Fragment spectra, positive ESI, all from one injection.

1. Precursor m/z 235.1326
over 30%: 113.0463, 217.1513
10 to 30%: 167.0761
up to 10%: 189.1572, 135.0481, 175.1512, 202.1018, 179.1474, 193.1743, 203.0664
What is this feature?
Ion formula C14H19O3+; adduct and structure open. A better scan would help confirm this. Some main peaks are unassigned, so the spectrum may be mixed. Retention 7.0 min.

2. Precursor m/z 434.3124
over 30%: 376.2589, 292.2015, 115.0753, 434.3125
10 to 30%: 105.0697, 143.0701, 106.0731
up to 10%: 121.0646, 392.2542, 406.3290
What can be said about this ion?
Fragments with one fitting formula: 105.0697 C8H9+. Retention 7.3 min.

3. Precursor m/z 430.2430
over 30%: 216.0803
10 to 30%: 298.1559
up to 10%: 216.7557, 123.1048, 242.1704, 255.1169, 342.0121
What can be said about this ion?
[M+H]+ of C21H35NO8, probably COC(=O)CCC(=O)OCCN1C(C)(C)CC(OC(=O)CCC(=O)OC)CC1(C)C. A better scan would help confirm this. Confidence 0.73. Retention 8.4 min.
Possible structures for C21H35NO8 [M+H]+ (probability): COC(=O)CCC(=O)OCCN1C(C)(C)CC(OC(=O)CCC(=O)OC)CC1(C)C: 73% | something else: 27%
Assigned peaks: 216.0803 = C16H10N+ | 298.1559 = C19H22O3+•

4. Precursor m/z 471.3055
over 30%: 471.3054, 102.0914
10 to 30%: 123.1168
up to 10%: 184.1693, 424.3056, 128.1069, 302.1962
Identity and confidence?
C24H43N2O7+; most likely C24H42N2O7 as [M+H]+. No structure assigned. Confidence 0.79. Retention 8.5 min.
Assigned peaks: 102.0914 = C5H12NO+ | 123.1168 = C9H15+ | 128.1069 = C7H14NO+ | 184.1693 = C11H22NO+ | 302.1962 = C15H28NO5+ | 471.3054 = precursor

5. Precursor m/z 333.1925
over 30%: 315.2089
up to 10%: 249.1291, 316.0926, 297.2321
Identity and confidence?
Ion formula C17H25N4O3+; adduct and structure open. A better scan would help confirm this. Some main peaks are unassigned, so the spectrum may be mixed. Retention 6.6 min.

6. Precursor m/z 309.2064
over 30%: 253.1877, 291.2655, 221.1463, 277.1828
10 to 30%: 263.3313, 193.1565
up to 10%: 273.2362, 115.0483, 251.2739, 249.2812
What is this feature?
Ion formula C18H29O4+; adduct and structure open. A better scan would help confirm this. Some main peaks are unassigned, so the spectrum may be mixed. Retention 10.0 min.

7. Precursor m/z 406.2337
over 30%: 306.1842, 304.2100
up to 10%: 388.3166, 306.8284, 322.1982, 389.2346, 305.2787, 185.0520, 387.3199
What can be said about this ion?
C21H32N3O5+; most likely C21H31N3O5 as [M+H]+. No structure assigned. A better scan would help confirm this. Confidence 0.85. Retention 9.3 min.
Assigned peaks: 306.1842 = C18H26O4+•

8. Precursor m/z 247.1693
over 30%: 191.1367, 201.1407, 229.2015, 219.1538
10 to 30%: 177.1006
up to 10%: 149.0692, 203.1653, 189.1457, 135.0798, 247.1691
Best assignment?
Ion formula C16H23O2+; adduct and structure open. A better scan would help confirm this. Some main peaks are unassigned, so the spectrum may be mixed. Retention 9.2 min.

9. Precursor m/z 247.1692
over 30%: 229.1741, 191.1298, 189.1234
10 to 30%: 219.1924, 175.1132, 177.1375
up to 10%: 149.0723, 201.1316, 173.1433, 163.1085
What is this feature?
Ion formula C16H23O2+; adduct and structure open. A better scan would help confirm this. Some main peaks are unassigned, so the spectrum may be mixed. Retention 10.3 min.

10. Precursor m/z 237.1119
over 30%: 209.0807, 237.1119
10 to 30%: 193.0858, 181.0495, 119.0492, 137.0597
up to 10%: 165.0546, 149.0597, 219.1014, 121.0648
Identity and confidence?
C13H17O4+; most likely C13H16O4 as [M+H]+. No structure assigned. Confidence 0.76. Retention 8.1 min.
Assigned peaks: 119.0492 = C8H7O+ | 121.0648 = C8H9O+ | 137.0597 = C8H9O2+ | 149.0597 = C9H9O2+ loss of C4H8O2 | 165.0546 = C9H9O3+ loss of C4H8O | 181.0495 = C9H9O4+ loss of C4H8 | 193.0858 = C11H13O3+ loss of C2H4O | 209.0807 = C11H13O4+ loss of C2H4 | 219.1014 = C13H15O3+ loss of H2O | 237.1119 = precursor

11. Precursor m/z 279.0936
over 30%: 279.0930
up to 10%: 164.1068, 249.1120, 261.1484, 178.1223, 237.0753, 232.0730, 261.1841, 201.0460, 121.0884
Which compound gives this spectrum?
Likely calcium adduct ion: CaC10H22NO3Cl+. Confidence 0.51. Retention 6.9 min.

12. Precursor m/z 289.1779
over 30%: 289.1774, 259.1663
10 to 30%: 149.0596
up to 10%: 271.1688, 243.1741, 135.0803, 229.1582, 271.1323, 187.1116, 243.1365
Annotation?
Tentative composition C18H25O3+. The call may need more than this one scan. Retention 9.7 min.

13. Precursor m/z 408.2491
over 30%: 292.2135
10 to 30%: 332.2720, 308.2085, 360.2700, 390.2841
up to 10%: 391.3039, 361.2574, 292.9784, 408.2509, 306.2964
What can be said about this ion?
Candidate ion formulas, none certain: C19H39NO6P+ (score 0.15, explains 53%). Retention 6.9 min.

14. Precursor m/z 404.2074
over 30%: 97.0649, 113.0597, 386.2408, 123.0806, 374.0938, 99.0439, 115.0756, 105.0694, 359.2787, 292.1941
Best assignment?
Tentative composition C22H30NO6+. A better scan would help confirm this. Retention 6.6 min.

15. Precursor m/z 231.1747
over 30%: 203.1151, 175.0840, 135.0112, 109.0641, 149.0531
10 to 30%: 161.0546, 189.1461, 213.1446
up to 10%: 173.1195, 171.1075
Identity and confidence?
Ion formula C16H23O+; adduct and structure open. A better scan would help confirm this. Some main peaks are unassigned, so the spectrum may be mixed. Retention 9.4 min.

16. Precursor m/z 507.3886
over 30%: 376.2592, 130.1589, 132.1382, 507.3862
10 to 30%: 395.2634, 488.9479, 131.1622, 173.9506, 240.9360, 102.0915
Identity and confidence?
Fragments with one fitting formula: 132.1382 C7H18NO+, 130.1589 C8H20N+. Retention 8.0 min.

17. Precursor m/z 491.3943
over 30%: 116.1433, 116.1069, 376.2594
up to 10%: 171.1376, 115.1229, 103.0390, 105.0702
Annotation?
Fragments with one fitting formula: 116.1433 C7H18N+. Candidate ion formulas, none certain: C28H51N4O3+ (score 0.43, explains 100%). Retention 8.5 min.

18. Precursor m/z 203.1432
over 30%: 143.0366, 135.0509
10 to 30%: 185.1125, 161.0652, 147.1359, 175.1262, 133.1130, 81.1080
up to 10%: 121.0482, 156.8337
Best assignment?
Ion formula C14H19O+; adduct and structure open. A better scan would help confirm this. Some main peaks are unassigned, so the spectrum may be mixed. Retention 10.1 min.

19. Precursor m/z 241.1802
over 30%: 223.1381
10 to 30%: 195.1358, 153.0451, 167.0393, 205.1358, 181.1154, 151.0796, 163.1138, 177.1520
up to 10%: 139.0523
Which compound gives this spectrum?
Ion formula C14H25O3+; adduct and structure open. A better scan would help confirm this. Some main peaks are unassigned, so the spectrum may be mixed. Retention 9.0 min.

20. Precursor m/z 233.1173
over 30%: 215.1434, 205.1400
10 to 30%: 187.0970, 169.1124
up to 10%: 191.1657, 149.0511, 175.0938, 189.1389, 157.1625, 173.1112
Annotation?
Ion formula C14H17O3+; adduct and structure open. A better scan would help confirm this. Some main peaks are unassigned, so the spectrum may be mixed. Retention 6.9 min.

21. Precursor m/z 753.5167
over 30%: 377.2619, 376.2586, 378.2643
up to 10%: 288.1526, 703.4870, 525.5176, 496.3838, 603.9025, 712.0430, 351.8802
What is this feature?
Possibly a dimer of the ion at 377.2619. Candidate ion formulas, none certain: C41H74N2O8P+ (score 0.10, explains 73%). Retention 7.7 min.

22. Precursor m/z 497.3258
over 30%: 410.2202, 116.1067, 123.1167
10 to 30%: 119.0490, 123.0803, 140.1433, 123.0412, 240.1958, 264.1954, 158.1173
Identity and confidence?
Fragments with one fitting formula: 140.1433 C9H18N+, 123.1167 C9H15+. Retention 9.1 min.

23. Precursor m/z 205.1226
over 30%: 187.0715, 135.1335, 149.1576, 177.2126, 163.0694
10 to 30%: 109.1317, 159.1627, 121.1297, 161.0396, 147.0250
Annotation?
Ion formula C13H17O2+; adduct and structure open. A better scan would help confirm this. Some main peaks are unassigned, so the spectrum may be mixed. Retention 9.7 min.

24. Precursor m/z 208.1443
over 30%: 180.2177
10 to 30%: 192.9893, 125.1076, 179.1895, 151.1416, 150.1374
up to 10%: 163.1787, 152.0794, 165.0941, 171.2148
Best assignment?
Ion formula C11H18N3O+; adduct and structure open. A better scan would help confirm this. Retention 8.3 min.

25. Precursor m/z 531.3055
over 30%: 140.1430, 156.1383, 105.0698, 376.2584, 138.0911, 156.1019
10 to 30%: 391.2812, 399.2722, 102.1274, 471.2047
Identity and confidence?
Fragments with one fitting formula: 140.1430 C9H18N+, 105.0698 C8H9+, 102.1274 C6H16N+. Candidate ion formulas, none certain: C29H43N2O7+ (score 0.15, explains 81%). Retention 9.2 min.

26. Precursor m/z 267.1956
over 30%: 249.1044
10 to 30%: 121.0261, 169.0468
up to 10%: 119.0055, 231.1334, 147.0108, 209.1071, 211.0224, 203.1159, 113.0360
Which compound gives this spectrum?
Ion formula C16H27O3+; adduct and structure open. A better scan would help confirm this. Some main peaks are unassigned, so the spectrum may be mixed. Retention 7.0 min.

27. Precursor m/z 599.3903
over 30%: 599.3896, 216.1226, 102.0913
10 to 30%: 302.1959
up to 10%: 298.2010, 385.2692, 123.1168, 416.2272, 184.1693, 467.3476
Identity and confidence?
Fragments with one fitting formula: 123.1168 C9H15+. Candidate ion formulas, none certain: C31H55N2O9+ (score 0.12, explains 100%). Retention 9.1 min.

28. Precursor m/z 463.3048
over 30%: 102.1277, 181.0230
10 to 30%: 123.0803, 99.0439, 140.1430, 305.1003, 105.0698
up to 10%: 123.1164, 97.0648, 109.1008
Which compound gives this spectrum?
Fragments with one fitting formula: 140.1430 C9H18N+, 123.1164 C9H15+, 109.1008 C8H13+, 105.0698 C8H9+, 102.1277 C6H16N+. Retention 6.6 min.

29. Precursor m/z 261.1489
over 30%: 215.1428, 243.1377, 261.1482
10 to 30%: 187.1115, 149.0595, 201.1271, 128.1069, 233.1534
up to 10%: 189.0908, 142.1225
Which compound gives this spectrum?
C16H21O3+; most likely C16H20O3 as [M+H]+. No structure assigned. Confidence 0.85. Retention 9.9 min.
Assigned peaks: 149.0595 = C9H9O2+ | 187.1115 = C13H15O+ loss of C3H6O2 | 189.0908 = C12H13O2+ loss of C4H8O | 201.1271 = C14H17O+ loss of C2H4O2 | 215.1428 = C15H19O+ loss of CH2O2 | 233.1534 = C15H21O2+ loss of CO | 243.1377 = C16H19O2+ loss of H2O | 261.1482 = precursor

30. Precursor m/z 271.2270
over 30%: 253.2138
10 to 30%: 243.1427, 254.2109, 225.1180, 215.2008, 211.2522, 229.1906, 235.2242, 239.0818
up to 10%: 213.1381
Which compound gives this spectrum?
Tentative composition C16H31O3+. Retention 10.2 min.

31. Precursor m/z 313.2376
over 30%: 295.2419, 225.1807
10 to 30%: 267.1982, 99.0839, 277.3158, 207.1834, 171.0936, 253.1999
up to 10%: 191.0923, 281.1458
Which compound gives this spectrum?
Tentative composition C18H33O4+. A better scan would help confirm this. Some main peaks are unassigned, so the spectrum may be mixed. Retention 9.2 min.

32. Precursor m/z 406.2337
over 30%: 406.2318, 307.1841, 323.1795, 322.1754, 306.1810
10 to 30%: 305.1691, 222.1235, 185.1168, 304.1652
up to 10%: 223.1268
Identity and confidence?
Tentative composition C21H32N3O5+. A better scan would help confirm this. Retention 9.1 min.

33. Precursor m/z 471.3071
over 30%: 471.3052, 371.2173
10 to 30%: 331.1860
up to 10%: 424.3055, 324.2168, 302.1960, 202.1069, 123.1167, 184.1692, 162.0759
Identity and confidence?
Tentative composition C24H43N2O7+. Confidence 0.78. Retention 9.6 min.
Assigned peaks: 123.1167 = C9H15+ | 162.0759 = C6H12NO4+ | 184.1692 = C11H22NO+ | 202.1069 = C9H16NO4+ | 302.1960 = C15H28NO5+ | 324.2168 = C18H30NO4+ | 331.1860 = C15H27N2O6+ | 371.2173 = C18H31N2O6+ | 471.3052 = precursor

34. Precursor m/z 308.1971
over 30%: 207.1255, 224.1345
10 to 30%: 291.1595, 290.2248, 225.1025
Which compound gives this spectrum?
Tentative composition C16H26N3O3+. Confidence 0.52. Retention 10.3 min.
Possible structures for C16H25N3O3 [M+H]+ (probability): Cc1noc(C2CN(C(=O)CC(C)C)CC23CCOCC3)n1: 14% | something else: 86%
Assigned peaks: 207.1255 = C12H17NO2+•

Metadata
Organism or sample type: Homo sapiens
Acquired on: LTQ Orbitrap Velos
Study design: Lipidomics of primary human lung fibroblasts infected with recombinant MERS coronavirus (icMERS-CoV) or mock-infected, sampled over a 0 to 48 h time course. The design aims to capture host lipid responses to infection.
Time: 36 h
Treatment: mock infection (control)
Method: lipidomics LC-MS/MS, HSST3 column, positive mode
Material: primary lung fibroblasts
Data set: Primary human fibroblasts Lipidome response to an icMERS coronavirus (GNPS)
